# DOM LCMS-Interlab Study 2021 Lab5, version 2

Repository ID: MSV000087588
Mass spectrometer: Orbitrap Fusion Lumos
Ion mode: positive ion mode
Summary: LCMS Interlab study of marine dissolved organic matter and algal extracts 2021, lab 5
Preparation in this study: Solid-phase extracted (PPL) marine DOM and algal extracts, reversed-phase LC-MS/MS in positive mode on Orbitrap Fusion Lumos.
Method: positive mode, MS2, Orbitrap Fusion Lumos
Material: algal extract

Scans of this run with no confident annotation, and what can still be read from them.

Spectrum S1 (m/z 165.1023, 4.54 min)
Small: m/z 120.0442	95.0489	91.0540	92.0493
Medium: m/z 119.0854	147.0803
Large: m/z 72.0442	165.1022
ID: [M+H]+ of C9H12N2O, probably Fenuron, CN(C)C(=O)Nc1ccccc1. Class: Benzene and substituted derivatives.
Fragment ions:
- 165.1022 C9H13N2O+ (precursor)
- 72.0442 C3H6NO+ loss of C6H7N
Candidates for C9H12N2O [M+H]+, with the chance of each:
- Fenuron, CN(C)C(=O)Nc1ccccc1: 0.87
- something else: 0.13

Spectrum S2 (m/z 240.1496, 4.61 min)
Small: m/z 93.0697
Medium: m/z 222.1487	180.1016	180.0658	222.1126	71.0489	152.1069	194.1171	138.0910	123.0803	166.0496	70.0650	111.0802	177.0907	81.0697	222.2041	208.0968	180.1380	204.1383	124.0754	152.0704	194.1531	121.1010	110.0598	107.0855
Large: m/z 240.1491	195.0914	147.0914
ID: Ion C15H18N3+, likely [M+H]+ of C15H17N3; structure open.
Fragment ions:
- 240.1491 C15H18N3+ (precursor)
- 195.0914 C13H11N2+ loss of C2H7N
- 147.0914 C9H11N2+ loss of C6H7N
- 121.1010 C9H13+
- 107.0855 C8H11+
- 93.0697 C7H9+
- 81.0697 C6H9+
- 70.0650 C4H8N+

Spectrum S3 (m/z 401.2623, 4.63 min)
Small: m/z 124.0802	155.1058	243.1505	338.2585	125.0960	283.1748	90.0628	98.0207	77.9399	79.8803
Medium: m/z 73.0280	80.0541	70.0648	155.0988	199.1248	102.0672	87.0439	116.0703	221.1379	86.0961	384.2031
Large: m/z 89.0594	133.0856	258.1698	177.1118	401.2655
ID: Fragments with one fitting formula: 133.0856 C6H13O3+, 116.0703 C5H10NO2+, 89.0594 C4H9O2+, 87.0439 C4H7O2+, 86.0961 C5H12N+, 73.0280 C3H5O2+, 70.0648 C4H8N+. Commonly read as 133.0856 (polyethylene glycol unit), 89.0594 (polyethylene glycol unit), though other structures fit.

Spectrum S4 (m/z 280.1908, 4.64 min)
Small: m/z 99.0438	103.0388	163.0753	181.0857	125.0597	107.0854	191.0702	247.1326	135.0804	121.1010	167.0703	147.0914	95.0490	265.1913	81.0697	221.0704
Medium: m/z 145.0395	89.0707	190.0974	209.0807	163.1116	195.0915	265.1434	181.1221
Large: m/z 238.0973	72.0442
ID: Ion formula C16H26NO3+; adduct and structure open. A better scan would help confirm this. Much of the strong signal is not assigned to this ion.

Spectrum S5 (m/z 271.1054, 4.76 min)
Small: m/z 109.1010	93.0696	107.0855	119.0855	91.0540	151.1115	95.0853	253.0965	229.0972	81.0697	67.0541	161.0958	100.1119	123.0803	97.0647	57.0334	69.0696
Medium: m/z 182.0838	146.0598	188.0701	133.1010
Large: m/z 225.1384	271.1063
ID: Ion formula C13H16N2NaO3+; adduct and structure open. Another ion of the same compound would help confirm this.

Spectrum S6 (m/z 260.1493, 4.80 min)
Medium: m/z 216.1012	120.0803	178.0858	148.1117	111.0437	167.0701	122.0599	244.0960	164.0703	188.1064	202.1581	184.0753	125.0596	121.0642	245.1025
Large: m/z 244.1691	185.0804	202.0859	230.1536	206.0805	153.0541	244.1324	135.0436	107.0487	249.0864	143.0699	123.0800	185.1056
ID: Ion C12H22NO5+, likely [M+NH4]+ of C12H18O5; structure open.

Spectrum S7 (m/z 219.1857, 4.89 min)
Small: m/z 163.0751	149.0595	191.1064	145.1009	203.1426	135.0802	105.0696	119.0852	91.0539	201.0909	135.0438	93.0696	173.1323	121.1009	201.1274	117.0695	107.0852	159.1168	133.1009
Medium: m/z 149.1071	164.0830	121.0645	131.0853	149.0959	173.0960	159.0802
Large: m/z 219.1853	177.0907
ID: Fragments with one fitting formula: 173.1323 C13H17+, 159.1168 C12H15+, 149.1071 C9H13N2+, 145.1009 C11H13+, 133.1009 C10H13+, 131.0853 C10H11+, 121.1009 C9H13+, 119.0852 C9H11+, 117.0695 C9H9+, 107.0852 C8H11+, 105.0696 C8H9+, 93.0696 C7H9+, 91.0539 C7H7+.

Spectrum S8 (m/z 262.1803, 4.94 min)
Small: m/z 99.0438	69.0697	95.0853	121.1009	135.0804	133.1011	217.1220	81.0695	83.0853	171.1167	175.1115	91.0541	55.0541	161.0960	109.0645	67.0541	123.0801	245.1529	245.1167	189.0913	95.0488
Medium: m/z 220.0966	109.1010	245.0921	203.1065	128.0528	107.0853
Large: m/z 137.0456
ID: Ion formula probably C16H24NO2+. Another ion of the same compound would help confirm this. Much of the strong signal is not assigned to this ion.

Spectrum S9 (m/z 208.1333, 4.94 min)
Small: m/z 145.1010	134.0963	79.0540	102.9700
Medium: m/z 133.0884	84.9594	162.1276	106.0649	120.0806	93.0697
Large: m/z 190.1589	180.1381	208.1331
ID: Ion formula C12H18NO2+; adduct and structure open.

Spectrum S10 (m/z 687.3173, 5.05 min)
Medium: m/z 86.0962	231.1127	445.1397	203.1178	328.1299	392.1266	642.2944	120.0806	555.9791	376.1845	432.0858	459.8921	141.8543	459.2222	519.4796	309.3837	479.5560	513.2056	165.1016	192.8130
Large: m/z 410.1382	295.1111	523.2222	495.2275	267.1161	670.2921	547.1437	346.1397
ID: Ranked ion formulas (unconfirmed): C41H43N4O6+, score 0.40. Fragments with one fitting formula: 165.1016 C9H13N2O+, 120.0806 C8H10N+, 86.0962 C5H12N+. Commonly read as 86.0962 (leucine or isoleucine immonium), though other structures fit.

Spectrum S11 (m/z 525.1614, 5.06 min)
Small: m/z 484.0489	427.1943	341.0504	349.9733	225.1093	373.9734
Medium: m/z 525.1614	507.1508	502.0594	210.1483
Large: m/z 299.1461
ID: Ion C19H34NaO13S+, likely [M+Na]+ of C19H34O13S; structure open. Another ion of the same compound would help confirm this.
Fragment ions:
- 525.1614 C19H34NaO13S+ (precursor)
- 507.1508 C19H32NaO12S+ loss of H2O
- 299.1461 C13H24NaO6+

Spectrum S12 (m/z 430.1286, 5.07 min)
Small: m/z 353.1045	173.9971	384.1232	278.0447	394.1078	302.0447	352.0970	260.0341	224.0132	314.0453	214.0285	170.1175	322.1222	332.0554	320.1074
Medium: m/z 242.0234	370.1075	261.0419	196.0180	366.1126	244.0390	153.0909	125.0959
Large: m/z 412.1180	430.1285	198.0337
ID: Neutral losses: H2O to 412.1180, C2H4O2 to 370.1075. Fragments with one fitting formula: 153.0909 C9H13O2+, 125.0959 C8H13O+.

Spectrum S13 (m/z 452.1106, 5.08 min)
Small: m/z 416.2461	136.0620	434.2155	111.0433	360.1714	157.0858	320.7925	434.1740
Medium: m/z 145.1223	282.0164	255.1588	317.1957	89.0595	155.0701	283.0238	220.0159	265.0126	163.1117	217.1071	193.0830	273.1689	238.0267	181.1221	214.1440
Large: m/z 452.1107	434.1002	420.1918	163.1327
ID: Fragments with one fitting formula: 163.1327 C8H19O3+, 163.1117 C11H15O+, 157.0858 C8H13O3+, 155.0701 C8H11O3+, 145.1223 C8H17O2+, 111.0433 C6H7O2+, 89.0595 C4H9O2+. Commonly read as 89.0595 (polyethylene glycol unit), though other structures fit.

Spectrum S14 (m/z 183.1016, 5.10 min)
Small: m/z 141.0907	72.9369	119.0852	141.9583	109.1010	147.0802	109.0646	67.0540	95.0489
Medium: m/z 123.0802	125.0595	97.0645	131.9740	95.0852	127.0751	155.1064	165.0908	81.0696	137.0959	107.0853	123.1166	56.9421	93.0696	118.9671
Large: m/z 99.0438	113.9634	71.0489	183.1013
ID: Ion C10H15O3+, likely [M+H]+ of C10H14O3; structure open.
Fragment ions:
- 183.1013 C10H15O3+ (precursor)
- 165.0908 C10H13O2+ loss of H2O
- 155.1064 C9H15O2+ loss of CO
- 141.0907 C8H13O2+ loss of C2H2O
- 137.0959 C9H13O+ loss of CH2O2
- 127.0751 C7H11O2+ loss of C3H4O
- 125.0595 C7H9O2+ loss of C3H6O
- 123.0802 C8H11O+ loss of C2H4O2
- 119.0852 C9H11+ loss of CH2O2 + H2O
- 107.0853 C8H11+ loss of C2H4O3
- 99.0438 C5H7O2+ loss of C5H8O
- 97.0645 C6H9O+ loss of C4H6O2
- 95.0852 C7H11+ loss of C3H4O3
- 93.0696 C7H9+ loss of C3H6O3
- 81.0696 C6H9+
- 71.0489 C4H7O+

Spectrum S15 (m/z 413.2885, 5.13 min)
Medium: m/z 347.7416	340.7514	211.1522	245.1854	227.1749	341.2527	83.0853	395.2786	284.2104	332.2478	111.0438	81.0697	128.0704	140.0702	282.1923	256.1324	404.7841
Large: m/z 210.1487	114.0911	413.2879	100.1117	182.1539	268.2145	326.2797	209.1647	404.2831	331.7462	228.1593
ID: Fragments with one fitting formula: 140.0702 C7H10NO2+, 128.0704 C6H10NO2+, 114.0911 C6H12NO+, 111.0438 C6H7O2+, 100.1117 C6H14N+, 83.0853 C6H11+, 81.0697 C6H9+.

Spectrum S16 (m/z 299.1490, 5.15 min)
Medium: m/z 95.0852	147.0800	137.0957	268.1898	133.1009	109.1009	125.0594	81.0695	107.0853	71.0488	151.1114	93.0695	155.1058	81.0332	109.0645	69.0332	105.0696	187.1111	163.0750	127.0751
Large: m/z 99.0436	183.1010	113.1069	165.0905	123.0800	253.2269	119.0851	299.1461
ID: Ion C15H23O6+, likely [M+H]+ of C15H22O6; structure open.
Fragment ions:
- 299.1461 C15H23O6+ (precursor)
- 187.1111 C13H15O+
- 183.1010 C10H15O3+
- 165.0905 C10H13O2+
- 163.0750 C10H11O2+
- 155.1058 C9H15O2+
- 151.1114 C10H15O+
- 147.0800 C10H11O+
- 137.0957 C9H13O+
- 133.1009 C10H13+
- 127.0751 C7H11O2+
- 125.0594 C7H9O2+
- 123.0800 C8H11O+
- 119.0851 C9H11+
- 109.1009 C8H13+
- 109.0645 C7H9O+
- 107.0853 C8H11+
- 105.0696 C8H9+
- 99.0436 C5H7O2+
- 95.0852 C7H11+
- 93.0695 C7H9+
- 81.0695 C6H9+
- 81.0332 C5H5O+
- 71.0488 C4H7O+
- 69.0332 C4H5O+

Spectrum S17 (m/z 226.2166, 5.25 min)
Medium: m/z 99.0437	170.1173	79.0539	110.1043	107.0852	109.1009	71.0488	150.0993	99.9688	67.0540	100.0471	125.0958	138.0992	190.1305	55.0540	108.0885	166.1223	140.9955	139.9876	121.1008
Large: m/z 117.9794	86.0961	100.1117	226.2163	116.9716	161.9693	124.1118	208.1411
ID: Ion formula probably C14H28NO+. The call may need more than this one scan.

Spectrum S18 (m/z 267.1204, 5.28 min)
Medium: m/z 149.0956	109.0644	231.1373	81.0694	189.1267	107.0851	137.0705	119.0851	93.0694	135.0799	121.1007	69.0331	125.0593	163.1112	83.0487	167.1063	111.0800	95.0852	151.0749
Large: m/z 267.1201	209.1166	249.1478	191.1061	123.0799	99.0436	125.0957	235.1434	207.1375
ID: Ion C12H20NaO5+, likely [M+Na]+ of C12H20O5; structure open.
Fragment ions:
- 267.1201 C12H20NaO5+ (precursor)
- 209.1166 C12H17O3+ loss of H3NaO2
- 191.1061 C12H15O2+ loss of H5NaO3
- 167.1063 C10H15O2+
- 163.1112 C11H15O+
- 151.0749 C9H11O2+
- 149.0956 C10H13O+
- 135.0799 C9H11O+
- 125.0957 C8H13O+
- 125.0593 C7H9O2+
- 123.0799 C8H11O+
- 121.1007 C9H13+
- 119.0851 C9H11+
- 111.0800 C7H11O+
- 109.0644 C7H9O+
- 107.0851 C8H11+
- 99.0436 C5H7O2+
- 95.0852 C7H11+
- 93.0694 C7H9+
- 83.0487 C5H7O+
- 81.0694 C6H9+
- 69.0331 C4H5O+

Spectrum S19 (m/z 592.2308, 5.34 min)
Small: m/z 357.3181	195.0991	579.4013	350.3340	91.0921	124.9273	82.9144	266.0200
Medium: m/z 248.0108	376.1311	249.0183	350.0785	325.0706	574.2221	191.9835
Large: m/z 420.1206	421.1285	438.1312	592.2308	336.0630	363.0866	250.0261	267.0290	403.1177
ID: Ranked ion formulas (unconfirmed): C29H39NO10P+, score 0.67; C34H35NNaO7+, score 0.24. The first would be C29H38NO10P as [M+H]+. Under C29H39NO10P+: main product ions: 438.1312 C20H25NO8P+, 420.1206 C20H23NO7P+, 350.0785 C16H17NO6P+, 336.0630 C15H15NO6P+, 325.0706 C18H13O6+, 250.0261 C11H9NO4P+, 248.0108 C11H7NO4P+.
